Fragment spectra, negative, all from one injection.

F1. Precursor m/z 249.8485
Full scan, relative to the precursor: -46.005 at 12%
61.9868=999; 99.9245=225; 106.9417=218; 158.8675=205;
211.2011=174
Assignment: Likely inorganic or metal-containing ion. Estimated probability 0.65. Retention time: 21 s. Collision energy 60.

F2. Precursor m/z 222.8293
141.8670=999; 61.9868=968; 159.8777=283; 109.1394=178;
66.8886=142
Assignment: Likely inorganic or metal-containing ion. A better scan would help confirm this. Estimated probability 0.78. Retention time: 23 s. Collision energy 60.

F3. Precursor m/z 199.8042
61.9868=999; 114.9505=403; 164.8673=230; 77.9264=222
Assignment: Likely inorganic or metal-containing ion. Estimated probability 0.65. Retention time: 23 s. Collision energy 60.

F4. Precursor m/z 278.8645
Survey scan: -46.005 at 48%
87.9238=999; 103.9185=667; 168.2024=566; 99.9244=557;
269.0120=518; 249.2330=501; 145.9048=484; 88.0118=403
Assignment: Likely inorganic or metal-containing ion. A better scan would help confirm this. Estimated probability 0.78. Retention time: 25 s. Collision energy 60.

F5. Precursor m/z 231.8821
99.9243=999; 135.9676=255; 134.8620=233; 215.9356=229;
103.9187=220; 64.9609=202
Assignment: Likely inorganic or metal-containing ion. A better scan would help confirm this. Estimated probability 0.78. Retention time: 27 s. Collision energy 60.

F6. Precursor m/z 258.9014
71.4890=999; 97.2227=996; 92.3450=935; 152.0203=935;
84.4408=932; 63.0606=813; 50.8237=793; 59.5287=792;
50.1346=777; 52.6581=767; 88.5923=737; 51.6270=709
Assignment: Likely inorganic or metal-containing ion. A better scan would help confirm this. Estimated probability 0.78. Retention time: 27 s. Collision energy 60.

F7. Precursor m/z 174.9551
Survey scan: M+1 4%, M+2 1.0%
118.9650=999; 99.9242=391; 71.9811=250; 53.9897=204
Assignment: Likely inorganic or metal-containing ion. Estimated probability 0.65. Retention time: 30 s. Collision energy 60.

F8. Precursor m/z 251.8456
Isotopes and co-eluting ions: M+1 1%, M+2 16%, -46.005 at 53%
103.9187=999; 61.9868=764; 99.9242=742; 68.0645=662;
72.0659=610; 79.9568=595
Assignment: Likely inorganic or metal-containing ion. Estimated probability 0.80. Retention time: 34 s. Collision energy 60.

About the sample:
Sample origin: Rattus norvegicus
Instrument: Thermo Q Exactive Orbitrap
Dose: 100 mg/kg body weight
Health: CCl4-induced liver fibrosis
Time: 2 weeks
Material: feces
Sample metadata: treatment: 40% CCl4 + corn oil(Two times each week); concentration: 100 mg/kg (body weight)
Data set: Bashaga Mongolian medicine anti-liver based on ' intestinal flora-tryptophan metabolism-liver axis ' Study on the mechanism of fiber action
